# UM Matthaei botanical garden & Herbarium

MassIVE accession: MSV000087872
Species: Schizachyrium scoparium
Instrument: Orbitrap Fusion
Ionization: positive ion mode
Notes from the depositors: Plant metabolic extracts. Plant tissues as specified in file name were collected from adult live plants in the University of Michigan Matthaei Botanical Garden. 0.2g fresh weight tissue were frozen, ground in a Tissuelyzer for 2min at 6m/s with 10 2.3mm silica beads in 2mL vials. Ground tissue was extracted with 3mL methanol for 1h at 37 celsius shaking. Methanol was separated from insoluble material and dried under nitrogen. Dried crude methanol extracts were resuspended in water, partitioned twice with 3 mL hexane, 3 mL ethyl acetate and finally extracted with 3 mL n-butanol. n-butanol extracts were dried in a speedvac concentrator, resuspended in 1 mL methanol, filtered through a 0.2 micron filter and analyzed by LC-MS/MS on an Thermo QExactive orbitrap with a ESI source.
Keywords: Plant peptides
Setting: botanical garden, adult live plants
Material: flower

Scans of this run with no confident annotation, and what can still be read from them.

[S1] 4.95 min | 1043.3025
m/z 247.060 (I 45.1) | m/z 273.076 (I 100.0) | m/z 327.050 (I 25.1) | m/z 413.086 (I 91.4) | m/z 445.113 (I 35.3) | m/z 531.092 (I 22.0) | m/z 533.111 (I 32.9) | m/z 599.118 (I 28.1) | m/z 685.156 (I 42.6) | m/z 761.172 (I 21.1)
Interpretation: Tentative composition C49H55O25+. (p = 0.63).
Peak assignments: 761.172: C38H33O17+; 685.156: C36H29O14+; 445.113: C22H21O10+; 413.086: C21H17O9+; 327.050: C17H11O7+; 273.076: C15H13O5+; 247.060: C13H11O5+

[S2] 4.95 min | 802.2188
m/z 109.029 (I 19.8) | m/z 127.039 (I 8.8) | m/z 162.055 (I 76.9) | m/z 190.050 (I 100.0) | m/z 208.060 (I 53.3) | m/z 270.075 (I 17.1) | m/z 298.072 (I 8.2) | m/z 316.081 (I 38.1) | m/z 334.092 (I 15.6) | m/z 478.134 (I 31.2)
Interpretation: Tentative composition C37H40NO19+. (p = 0.51).
Peak assignments: 478.134: C22H24NO11+; 334.092: C16H16NO7+; 316.081: C16H14NO6+; 298.072: C16H12NO5+; 270.075: C12H14O7+•; 208.060: C10H10NO4+; 190.050: C10H8NO3+; 162.055: C9H8NO2+; 127.039: C6H7O3+; 109.029: C6H5O2+

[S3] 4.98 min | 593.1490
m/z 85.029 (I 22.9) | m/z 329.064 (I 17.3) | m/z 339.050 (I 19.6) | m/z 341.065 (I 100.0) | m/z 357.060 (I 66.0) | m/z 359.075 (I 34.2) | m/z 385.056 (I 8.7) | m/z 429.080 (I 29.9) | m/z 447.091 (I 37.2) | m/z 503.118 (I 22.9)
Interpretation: Likely formula C27H28O15 ([M+H]+, ion C27H29O15+). Likely class: Flavonoids. (p = 0.75).
Peak assignments: 503.118: C24H23O12+ loss of C3H6O3; 447.091: C21H19O11+; 429.080: C21H17O10+; 385.056: C19H13O9+; 359.075: C18H15O8+; 357.060: C18H13O8+; 341.065: C18H13O7+; 339.050: C18H11O7+; 85.029: C4H5O2+

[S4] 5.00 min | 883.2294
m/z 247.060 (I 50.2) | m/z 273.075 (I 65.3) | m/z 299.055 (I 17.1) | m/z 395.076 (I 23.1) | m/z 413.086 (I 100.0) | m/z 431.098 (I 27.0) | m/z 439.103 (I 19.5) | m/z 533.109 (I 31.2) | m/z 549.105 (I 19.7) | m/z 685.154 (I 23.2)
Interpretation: Tentative composition C42H43O21+. (p = 0.81).
Peak assignments: 685.154: C36H29O14+; 549.105: C28H21O12+; 533.109: C28H21O11+; 439.103: C23H19O9+; 431.098: C21H19O10+; 413.086: C21H17O9+; 395.076: C21H15O8+; 299.055: C16H11O6+; 273.075: C15H13O5+; 247.060: C13H11O5+

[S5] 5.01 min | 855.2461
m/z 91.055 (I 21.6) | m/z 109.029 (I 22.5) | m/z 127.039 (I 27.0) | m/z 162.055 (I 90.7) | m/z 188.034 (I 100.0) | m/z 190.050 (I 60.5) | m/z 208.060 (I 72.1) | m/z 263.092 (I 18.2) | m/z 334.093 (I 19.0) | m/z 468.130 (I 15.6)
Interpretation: Low-mass fragments fit 127.039 C6H7O3+, 109.029 C6H5O2+, 91.055 C7H7+. Commonly read as 91.055 (benzyl or tropylium), though other structures fit.

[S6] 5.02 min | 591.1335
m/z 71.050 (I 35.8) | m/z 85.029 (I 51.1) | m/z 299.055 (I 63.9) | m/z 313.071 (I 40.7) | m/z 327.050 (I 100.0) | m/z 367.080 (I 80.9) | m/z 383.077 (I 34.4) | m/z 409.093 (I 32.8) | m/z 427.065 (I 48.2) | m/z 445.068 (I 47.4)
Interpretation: Likely formula C27H26O15 ([M+H]+, ion C27H27O15+). (p = 0.89).
Peak assignments: 427.065: C21H15O10+; 409.093: C22H17O8+; 383.077: C20H15O8+; 367.080: C20H15O7+; 327.050: C17H11O7+; 313.071: C17H13O6+; 299.055: C16H11O6+; 85.029: C4H5O2+; 71.050: C4H7O+

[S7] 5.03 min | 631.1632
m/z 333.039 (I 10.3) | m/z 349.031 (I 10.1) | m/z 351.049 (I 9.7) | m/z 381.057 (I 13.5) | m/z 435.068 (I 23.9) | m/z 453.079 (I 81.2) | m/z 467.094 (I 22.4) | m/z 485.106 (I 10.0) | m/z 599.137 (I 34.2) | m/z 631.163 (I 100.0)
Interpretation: [M+Na]+ of C28H32O15; a weak lead is COc1cc2oc(-c3ccc(O)c(O)c3)cc(=O)c2c(O)c1C1OC(CO)C(O)C(O)C1OC1OC(C)C(O)C(O)C1O or something close to it. Likely class: Flavonoids. (p = 0.51).
Peak assignments: 631.163: precursor; 599.137: C27H28NaO14+ loss of CH4O; 485.106: C22H22NaO11+; 467.094: C22H20NaO10+; 453.079: C21H18NaO10+; 435.068: C21H16NaO9+; 381.057: C18H14NaO8+; 349.031: C17H10NaO7+

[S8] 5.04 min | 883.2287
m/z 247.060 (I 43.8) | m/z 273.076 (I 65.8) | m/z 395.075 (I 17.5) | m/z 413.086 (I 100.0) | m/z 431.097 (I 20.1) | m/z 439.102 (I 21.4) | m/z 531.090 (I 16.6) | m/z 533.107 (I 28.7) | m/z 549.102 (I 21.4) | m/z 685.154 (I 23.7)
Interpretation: Tentative composition C42H43O21+. (p = 0.81).
Peak assignments: 685.154: C36H29O14+; 549.102: C28H21O12+; 533.107: C28H21O11+; 531.090: C28H19O11+; 439.102: C23H19O9+; 431.097: C21H19O10+; 413.086: C21H17O9+; 395.075: C21H15O8+; 273.076: C15H13O5+; 247.060: C13H11O5+

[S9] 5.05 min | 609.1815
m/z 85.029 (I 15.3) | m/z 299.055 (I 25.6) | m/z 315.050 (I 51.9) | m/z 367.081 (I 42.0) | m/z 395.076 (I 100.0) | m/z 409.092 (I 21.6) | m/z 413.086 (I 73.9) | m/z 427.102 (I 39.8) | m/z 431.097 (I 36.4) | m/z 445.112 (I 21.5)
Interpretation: Likely formula C28H32O15 ([M+H]+, ion C28H33O15+). Likely class: Flavonoids. (p = 0.99).
Peak assignments: 445.112: C22H21O10+; 431.097: C21H19O10+; 427.102: C22H19O9+; 413.086: C21H17O9+; 367.081: C20H15O7+; 315.050: C16H11O7+; 299.055: C16H11O6+; 85.029: C4H5O2+

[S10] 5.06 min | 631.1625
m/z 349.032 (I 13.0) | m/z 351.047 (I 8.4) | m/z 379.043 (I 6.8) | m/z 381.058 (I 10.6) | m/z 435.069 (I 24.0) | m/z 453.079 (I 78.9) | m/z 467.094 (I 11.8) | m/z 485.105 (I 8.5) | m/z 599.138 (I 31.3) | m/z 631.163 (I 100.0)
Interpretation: [M+Na]+ of C28H32O15; a weak lead is COc1cc2oc(-c3ccc(O)c(O)c3)cc(=O)c2c(O)c1C1OC(CO)C(O)C(O)C1OC1OC(C)C(O)C(O)C1O or something close to it. Likely class: Flavonoids. (p = 0.51).
Peak assignments: 631.163: precursor; 599.138: C27H28NaO14+ loss of CH4O; 485.105: C22H22NaO11+; 467.094: C22H20NaO10+; 453.079: C21H18NaO10+; 435.069: C21H16NaO9+; 381.058: C18H14NaO8+; 379.043: C18H12NaO8+; 351.047: C17H12NaO7+; 349.032: C17H10NaO7+

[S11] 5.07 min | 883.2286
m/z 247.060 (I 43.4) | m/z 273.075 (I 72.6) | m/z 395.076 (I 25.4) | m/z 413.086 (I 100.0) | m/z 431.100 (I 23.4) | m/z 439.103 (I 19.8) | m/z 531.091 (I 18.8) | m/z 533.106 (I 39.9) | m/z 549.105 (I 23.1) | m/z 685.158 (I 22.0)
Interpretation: Tentative composition C42H43O21+. (p = 0.81).
Peak assignments: 685.158: C36H29O14+; 549.105: C28H21O12+; 533.106: C28H21O11+; 531.091: C28H19O11+; 439.103: C23H19O9+; 413.086: C21H17O9+; 395.076: C21H15O8+; 273.075: C15H13O5+; 247.060: C13H11O5+

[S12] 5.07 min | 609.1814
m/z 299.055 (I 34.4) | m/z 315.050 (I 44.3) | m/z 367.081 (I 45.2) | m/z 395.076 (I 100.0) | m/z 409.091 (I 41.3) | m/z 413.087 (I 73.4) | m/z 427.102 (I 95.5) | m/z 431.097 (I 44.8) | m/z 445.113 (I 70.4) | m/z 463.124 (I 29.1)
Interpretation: Likely formula C28H32O15 ([M+H]+, ion C28H33O15+). Likely class: Flavonoids. (p = 0.99).
Peak assignments: 463.124: C22H23O11+; 445.113: C22H21O10+; 431.097: C21H19O10+; 427.102: C22H19O9+; 413.087: C21H17O9+; 367.081: C20H15O7+; 315.050: C16H11O7+; 299.055: C16H11O6+

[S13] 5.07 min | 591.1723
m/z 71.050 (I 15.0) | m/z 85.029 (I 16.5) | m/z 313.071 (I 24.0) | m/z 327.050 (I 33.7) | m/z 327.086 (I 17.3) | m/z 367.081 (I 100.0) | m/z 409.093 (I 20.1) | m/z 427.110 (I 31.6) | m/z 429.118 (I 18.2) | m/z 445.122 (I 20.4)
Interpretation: [M+H]+ of C28H30O14; a weak lead is 3'-O-Methylmaysin, COc1cc(-c2cc(=O)c3c(O)c(C4OC(C)C(=O)C(O)C4OC4OC(C)C(O)C(O)C4O)c(O)cc3o2)ccc1O or something close to it. Likely class: Flavonoids. (p = 0.50).
Peak assignments: 429.118: C22H21O9+; 427.110: C15H23O14+; 409.093: C22H17O8+; 367.081: C20H15O7+; 327.086: C18H15O6+; 327.050: C17H11O7+; 313.071: C17H13O6+; 85.029: C4H5O2+; 71.050: C4H7O+

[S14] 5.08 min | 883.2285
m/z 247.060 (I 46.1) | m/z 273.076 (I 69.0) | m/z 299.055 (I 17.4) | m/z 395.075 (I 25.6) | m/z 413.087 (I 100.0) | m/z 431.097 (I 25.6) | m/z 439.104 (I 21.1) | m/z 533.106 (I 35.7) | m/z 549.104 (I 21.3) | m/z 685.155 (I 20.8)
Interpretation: Tentative composition C42H43O21+. (p = 0.81).
Peak assignments: 685.155: C36H29O14+; 549.104: C28H21O12+; 533.106: C28H21O11+; 439.104: C23H19O9+; 431.097: C21H19O10+; 413.087: C21H17O9+; 395.075: C21H15O8+; 299.055: C16H11O6+; 273.076: C15H13O5+; 247.060: C13H11O5+

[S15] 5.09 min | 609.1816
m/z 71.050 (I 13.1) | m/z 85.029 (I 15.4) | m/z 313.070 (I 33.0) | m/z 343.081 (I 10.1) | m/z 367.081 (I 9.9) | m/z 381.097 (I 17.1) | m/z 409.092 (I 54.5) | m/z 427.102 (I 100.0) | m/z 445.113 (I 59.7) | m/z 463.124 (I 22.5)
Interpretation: [M+H]+ of C28H32O15; a weak lead is COc1cc2oc(-c3ccc(O)c(O)c3)cc(=O)c2c(O)c1C1OC(CO)C(O)C(O)C1OC1OC(C)C(O)C(O)C1O or something close to it. Likely class: Flavonoids. (p = 0.51).
Peak assignments: 463.124: C22H23O11+; 445.113: C22H21O10+; 427.102: C22H19O9+; 381.097: C21H17O7+; 367.081: C20H15O7+; 343.081: C18H15O7+; 313.070: C17H13O6+; 85.029: C4H5O2+; 71.050: C4H7O+

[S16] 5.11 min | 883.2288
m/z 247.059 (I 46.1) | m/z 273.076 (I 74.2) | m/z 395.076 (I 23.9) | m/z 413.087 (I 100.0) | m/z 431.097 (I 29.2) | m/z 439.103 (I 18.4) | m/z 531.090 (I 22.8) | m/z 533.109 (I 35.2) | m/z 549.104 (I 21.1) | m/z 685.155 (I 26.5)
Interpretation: Tentative composition C42H43O21+. (p = 0.81).
Peak assignments: 685.155: C36H29O14+; 549.104: C28H21O12+; 533.109: C28H21O11+; 531.090: C28H19O11+; 439.103: C23H19O9+; 431.097: C21H19O10+; 413.087: C21H17O9+; 395.076: C21H15O8+; 273.076: C15H13O5+; 247.059: C13H11O5+

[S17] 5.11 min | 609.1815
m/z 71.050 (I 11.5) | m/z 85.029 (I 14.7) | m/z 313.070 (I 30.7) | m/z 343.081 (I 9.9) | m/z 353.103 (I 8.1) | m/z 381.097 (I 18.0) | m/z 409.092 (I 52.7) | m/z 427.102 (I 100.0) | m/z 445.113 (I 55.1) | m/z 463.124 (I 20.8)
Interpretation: [M+H]+ of C28H32O15; a weak lead is COc1cc2oc(-c3ccc(O)c(O)c3)cc(=O)c2c(O)c1C1OC(CO)C(O)C(O)C1OC1OC(C)C(O)C(O)C1O or something close to it. Likely class: Flavonoids. (p = 0.51).
Peak assignments: 463.124: C22H23O11+; 445.113: C22H21O10+; 427.102: C22H19O9+; 381.097: C21H17O7+; 353.103: C20H17O6+; 343.081: C18H15O7+; 313.070: C17H13O6+; 85.029: C4H5O2+; 71.050: C4H7O+

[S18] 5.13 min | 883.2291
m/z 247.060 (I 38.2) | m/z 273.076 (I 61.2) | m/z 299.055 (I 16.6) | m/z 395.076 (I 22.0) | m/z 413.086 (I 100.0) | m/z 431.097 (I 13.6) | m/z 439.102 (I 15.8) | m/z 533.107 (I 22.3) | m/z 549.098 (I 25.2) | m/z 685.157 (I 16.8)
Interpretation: Tentative composition C42H43O21+. (p = 0.81).
Peak assignments: 685.157: C36H29O14+; 533.107: C28H21O11+; 439.102: C23H19O9+; 431.097: C21H19O10+; 413.086: C21H17O9+; 395.076: C21H15O8+; 299.055: C16H11O6+; 273.076: C15H13O5+; 247.060: C13H11O5+

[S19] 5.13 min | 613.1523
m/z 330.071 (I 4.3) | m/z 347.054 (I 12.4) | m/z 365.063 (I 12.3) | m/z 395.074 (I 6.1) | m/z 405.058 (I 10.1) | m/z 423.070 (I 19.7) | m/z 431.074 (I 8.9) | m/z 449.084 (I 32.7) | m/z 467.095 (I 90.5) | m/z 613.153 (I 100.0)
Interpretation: [M+Na]+ of C28H30O14; a weak lead is 3'-O-Methylmaysin, COc1cc(-c2cc(=O)c3c(O)c(C4OC(C)C(=O)C(O)C4OC4OC(C)C(O)C(O)C4O)c(O)cc3o2)ccc1O or something close to it. Likely class: Flavonoids. (p = 0.52).
Peak assignments: 613.153: precursor; 467.095: C22H20NaO10+; 449.084: C22H18NaO9+; 431.074: C22H16NaO8+; 405.058: C20H14NaO8+; 395.074: C19H16NaO8+; 365.063: C18H14NaO7+

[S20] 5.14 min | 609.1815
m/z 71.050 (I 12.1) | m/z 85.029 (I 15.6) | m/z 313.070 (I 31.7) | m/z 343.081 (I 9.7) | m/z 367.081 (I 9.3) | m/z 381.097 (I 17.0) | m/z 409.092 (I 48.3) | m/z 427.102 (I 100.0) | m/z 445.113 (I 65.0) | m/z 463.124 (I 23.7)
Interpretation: [M+H]+ of C28H32O15; a weak lead is COc1cc2oc(-c3ccc(O)c(O)c3)cc(=O)c2c(O)c1C1OC(CO)C(O)C(O)C1OC1OC(C)C(O)C(O)C1O or something close to it. Likely class: Flavonoids. (p = 0.51).
Peak assignments: 463.124: C22H23O11+; 445.113: C22H21O10+; 427.102: C22H19O9+; 381.097: C21H17O7+; 367.081: C20H15O7+; 343.081: C18H15O7+; 313.070: C17H13O6+; 85.029: C4H5O2+; 71.050: C4H7O+

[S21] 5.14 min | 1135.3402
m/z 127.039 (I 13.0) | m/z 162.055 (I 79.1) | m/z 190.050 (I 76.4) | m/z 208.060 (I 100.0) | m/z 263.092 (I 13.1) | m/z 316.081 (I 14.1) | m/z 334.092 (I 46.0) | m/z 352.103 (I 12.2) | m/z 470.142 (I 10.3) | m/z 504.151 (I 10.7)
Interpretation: Tentative composition C70H53O15+. What was isolated is the M+2 isotope of that ion.

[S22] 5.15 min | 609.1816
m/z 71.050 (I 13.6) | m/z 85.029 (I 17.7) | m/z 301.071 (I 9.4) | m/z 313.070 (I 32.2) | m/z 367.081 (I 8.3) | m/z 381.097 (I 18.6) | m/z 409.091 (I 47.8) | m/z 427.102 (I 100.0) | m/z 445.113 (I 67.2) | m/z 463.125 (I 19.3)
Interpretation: [M+H]+ of C28H32O15; a weak lead is COc1cc2oc(-c3ccc(O)c(O)c3)cc(=O)c2c(O)c1C1OC(CO)C(O)C(O)C1OC1OC(C)C(O)C(O)C1O or something close to it. Likely class: Flavonoids. (p = 0.51).
Peak assignments: 463.125: C22H23O11+; 445.113: C22H21O10+; 427.102: C22H19O9+; 381.097: C21H17O7+; 367.081: C20H15O7+; 313.070: C17H13O6+; 301.071: C16H13O6+; 85.029: C4H5O2+; 71.050: C4H7O+

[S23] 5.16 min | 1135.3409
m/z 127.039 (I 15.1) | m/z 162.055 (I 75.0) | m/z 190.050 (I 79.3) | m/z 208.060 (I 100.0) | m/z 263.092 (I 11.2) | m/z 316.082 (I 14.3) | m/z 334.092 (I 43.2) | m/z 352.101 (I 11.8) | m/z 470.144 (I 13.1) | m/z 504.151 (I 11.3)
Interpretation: Tentative composition C70H53O15+. What was isolated is the M+2 isotope of that ion.

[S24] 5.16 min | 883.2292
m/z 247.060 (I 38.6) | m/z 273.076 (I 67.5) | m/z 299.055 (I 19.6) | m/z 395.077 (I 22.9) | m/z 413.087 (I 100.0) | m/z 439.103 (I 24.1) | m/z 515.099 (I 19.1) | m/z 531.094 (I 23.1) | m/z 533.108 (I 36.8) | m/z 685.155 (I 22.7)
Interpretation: Tentative composition C42H43O21+. (p = 0.81).
Peak assignments: 685.155: C36H29O14+; 533.108: C28H21O11+; 531.094: C28H19O11+; 515.099: C28H19O10+; 439.103: C23H19O9+; 413.087: C21H17O9+; 395.077: C21H15O8+; 299.055: C16H11O6+; 273.076: C15H13O5+; 247.060: C13H11O5+

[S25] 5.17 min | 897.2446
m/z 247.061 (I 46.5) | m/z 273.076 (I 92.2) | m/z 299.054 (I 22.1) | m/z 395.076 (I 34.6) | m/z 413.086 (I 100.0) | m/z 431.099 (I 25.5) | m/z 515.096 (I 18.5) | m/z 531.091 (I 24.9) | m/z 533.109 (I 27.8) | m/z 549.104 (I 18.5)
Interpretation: Tentative composition C41H46NaO21+. This ion alone may not settle the call. (p = 0.52).
Peak assignments: 533.109: C28H21O11+; 395.076: C21H15O8+; 273.076: C15H13O5+; 247.061: C13H11O5+

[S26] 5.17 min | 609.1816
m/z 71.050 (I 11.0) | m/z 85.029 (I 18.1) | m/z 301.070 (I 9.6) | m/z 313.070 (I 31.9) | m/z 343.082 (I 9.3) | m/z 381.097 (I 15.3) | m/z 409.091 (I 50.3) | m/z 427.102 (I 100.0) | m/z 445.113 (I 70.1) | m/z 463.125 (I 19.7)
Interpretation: [M+H]+ of C28H32O15; a weak lead is COc1cc2oc(-c3ccc(O)c(O)c3)cc(=O)c2c(O)c1C1OC(CO)C(O)C(O)C1OC1OC(C)C(O)C(O)C1O or something close to it. Likely class: Flavonoids. (p = 0.51).
Peak assignments: 463.125: C22H23O11+; 445.113: C22H21O10+; 427.102: C22H19O9+; 381.097: C21H17O7+; 343.082: C18H15O7+; 313.070: C17H13O6+; 301.070: C16H13O6+; 85.029: C4H5O2+; 71.050: C4H7O+

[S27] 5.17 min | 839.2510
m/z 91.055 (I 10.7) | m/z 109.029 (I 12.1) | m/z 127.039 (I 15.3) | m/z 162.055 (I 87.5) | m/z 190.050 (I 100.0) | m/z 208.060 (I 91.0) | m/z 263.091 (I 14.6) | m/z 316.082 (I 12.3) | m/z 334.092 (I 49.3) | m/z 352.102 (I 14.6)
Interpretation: Tentative composition C40H43N2O18+. (p = 0.51).
Peak assignments: 352.102: C16H18NO8+; 334.092: C16H16NO7+; 316.082: C16H14NO6+; 263.091: C14H15O5+; 208.060: C10H10NO4+; 190.050: C10H8NO3+; 162.055: C9H8NO2+; 127.039: C6H7O3+; 109.029: C6H5O2+; 91.055: C7H7+

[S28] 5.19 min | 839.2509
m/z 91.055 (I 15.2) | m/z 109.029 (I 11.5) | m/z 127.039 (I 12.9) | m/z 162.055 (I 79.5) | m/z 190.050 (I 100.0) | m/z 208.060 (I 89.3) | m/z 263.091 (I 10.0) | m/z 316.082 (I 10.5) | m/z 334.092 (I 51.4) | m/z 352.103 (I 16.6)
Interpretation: Tentative composition C40H43N2O18+. (p = 0.51).
Peak assignments: 352.103: C16H18NO8+; 334.092: C16H16NO7+; 316.082: C16H14NO6+; 263.091: C14H15O5+; 208.060: C10H10NO4+; 190.050: C10H8NO3+; 162.055: C9H8NO2+; 127.039: C6H7O3+; 109.029: C6H5O2+; 91.055: C7H7+

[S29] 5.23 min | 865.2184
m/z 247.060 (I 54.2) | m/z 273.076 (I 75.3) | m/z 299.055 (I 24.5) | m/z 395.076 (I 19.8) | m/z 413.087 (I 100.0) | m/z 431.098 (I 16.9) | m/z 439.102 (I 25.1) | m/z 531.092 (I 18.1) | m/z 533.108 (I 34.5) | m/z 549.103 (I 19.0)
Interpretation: Tentative composition C42H41O20+. (p = 0.63).
Peak assignments: 549.103: C28H21O12+; 533.108: C28H21O11+; 531.092: C28H19O11+; 439.102: C23H19O9+; 431.098: C21H19O10+; 413.087: C21H17O9+; 395.076: C21H15O8+; 299.055: C16H11O6+; 273.076: C15H13O5+; 247.060: C13H11O5+

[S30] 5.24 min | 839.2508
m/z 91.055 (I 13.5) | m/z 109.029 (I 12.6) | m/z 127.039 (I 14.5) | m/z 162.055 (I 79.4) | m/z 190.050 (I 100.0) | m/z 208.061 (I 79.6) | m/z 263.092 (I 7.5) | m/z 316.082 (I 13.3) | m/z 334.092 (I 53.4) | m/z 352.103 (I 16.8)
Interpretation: Tentative composition C40H43N2O18+. (p = 0.51).
Peak assignments: 352.103: C16H18NO8+; 334.092: C16H16NO7+; 316.082: C16H14NO6+; 263.092: C14H15O5+; 208.061: C10H10NO4+; 190.050: C10H8NO3+; 162.055: C9H8NO2+; 127.039: C6H7O3+; 109.029: C6H5O2+; 91.055: C7H7+

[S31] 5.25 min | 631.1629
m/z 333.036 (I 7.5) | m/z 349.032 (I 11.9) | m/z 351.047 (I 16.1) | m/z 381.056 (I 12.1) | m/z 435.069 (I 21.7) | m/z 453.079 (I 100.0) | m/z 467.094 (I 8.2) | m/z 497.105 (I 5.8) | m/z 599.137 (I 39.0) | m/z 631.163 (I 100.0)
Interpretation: [M+Na]+ of C28H32O15; a weak lead is COc1cc2oc(-c3ccc(O)c(O)c3)cc(=O)c2c(O)c1C1OC(CO)C(O)C(O)C1OC1OC(C)C(O)C(O)C1O or something close to it. Likely class: Flavonoids. (p = 0.51).
Peak assignments: 631.163: precursor; 599.137: C27H28NaO14+ loss of CH4O; 497.105: C23H22NaO11+; 467.094: C22H20NaO10+; 453.079: C21H18NaO10+; 435.069: C21H16NaO9+; 351.047: C17H12NaO7+; 349.032: C17H10NaO7+; 333.036: C17H10NaO6+

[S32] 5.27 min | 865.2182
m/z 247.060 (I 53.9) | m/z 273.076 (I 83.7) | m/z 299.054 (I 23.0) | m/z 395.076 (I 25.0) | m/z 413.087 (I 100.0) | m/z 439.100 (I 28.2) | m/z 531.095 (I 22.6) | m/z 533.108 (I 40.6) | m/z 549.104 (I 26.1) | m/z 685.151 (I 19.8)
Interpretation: Tentative composition C42H41O20+. (p = 0.63).
Peak assignments: 549.104: C28H21O12+; 533.108: C28H21O11+; 531.095: C28H19O11+; 413.087: C21H17O9+; 395.076: C21H15O8+; 299.054: C16H11O6+; 273.076: C15H13O5+; 247.060: C13H11O5+

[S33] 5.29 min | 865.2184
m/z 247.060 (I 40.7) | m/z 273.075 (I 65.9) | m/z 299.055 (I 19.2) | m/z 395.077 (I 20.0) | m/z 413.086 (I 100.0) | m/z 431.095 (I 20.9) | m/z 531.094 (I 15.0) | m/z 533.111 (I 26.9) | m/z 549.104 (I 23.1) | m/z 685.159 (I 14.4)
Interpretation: Tentative composition C42H41O20+. (p = 0.63).
Peak assignments: 685.159: C36H29O14+; 549.104: C28H21O12+; 531.094: C28H19O11+; 413.086: C21H17O9+; 395.077: C21H15O8+; 299.055: C16H11O6+; 273.075: C15H13O5+; 247.060: C13H11O5+

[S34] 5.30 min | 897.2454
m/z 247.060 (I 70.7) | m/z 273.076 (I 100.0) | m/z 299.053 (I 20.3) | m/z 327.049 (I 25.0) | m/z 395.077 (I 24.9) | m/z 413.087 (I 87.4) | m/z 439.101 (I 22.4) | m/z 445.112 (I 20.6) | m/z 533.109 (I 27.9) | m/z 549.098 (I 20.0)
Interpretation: Tentative composition C41H46NaO21+. This ion alone may not settle the call. (p = 0.55).
Peak assignments: 549.098: C26H22NaO12+; 395.077: C21H15O8+; 299.053: C14H12NaO6+; 273.076: C15H13O5+; 247.060: C13H11O5+
